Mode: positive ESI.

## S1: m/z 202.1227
202.123  100 "C13H16NO+ (precursor)",
174.092  43 "C11H12NO+ (loss of C2H4)",
175.096  4,
173.084  1,
145.089  1,
91.929  1,
102.092  1
Interpretation: [M+H]+ of C13H15NO; best candidate, uncertain: 6-ethoxy-2,4-dimethylquinoline, CCOc1ccc2nc(C)cc(C)c2c1. Confidence 0.66. tR 950 s.
Possible structures for C13H15NO [M+H]+ (probability): 6-ethoxy-2,4-dimethylquinoline, CCOc1ccc2nc(C)cc(C)c2c1: 0.66 | not listed: 0.34

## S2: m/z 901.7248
901.728  100 "C57H98NaO6+ (precursor)",
81.071  20 "C6H9+",
67.055  17 "C5H7+",
95.086  14 "C7H11+",
621.487  10,
599.507  8,
109.102  7 "C8H13+",
93.071  7 "C7H9+",
79.055  5 "C6H7+",
123.118  4 "C9H15+",
83.086  4 "C6H11+",
69.071  4 "C5H9+",
121.102  4 "C9H13+",
107.086  3 "C8H11+"
Interpretation: Best ion formula, uncertain: C57H98NaO6+. tR 954 s.

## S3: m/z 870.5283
573.490  100,
81.071  84 "C6H9+",
95.086  68 "C7H11+",
67.055  53 "C5H7+",
599.506  53,
367.337  44,
399.364  43,
69.071  36 "C5H9+",
109.102  32 "C8H13+",
93.071  29 "C7H9+",
159.117  29 "C12H15+",
83.086  26 "C6H11+",
403.314  26,
121.102  23 "C9H13+"
Interpretation: Best ion formula, uncertain: C47H78NNaO10P+. Another ion of the same compound would help confirm this. Confidence 0.68. tR 950 s.

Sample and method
Source: Homo sapiens
MS platform: Q-Exactive
Preparation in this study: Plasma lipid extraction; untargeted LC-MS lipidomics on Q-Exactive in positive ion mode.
Method: positive mode LC-MS, Q-Exactive
Clinical group: early-stage lung cancer
Material: plasma
Data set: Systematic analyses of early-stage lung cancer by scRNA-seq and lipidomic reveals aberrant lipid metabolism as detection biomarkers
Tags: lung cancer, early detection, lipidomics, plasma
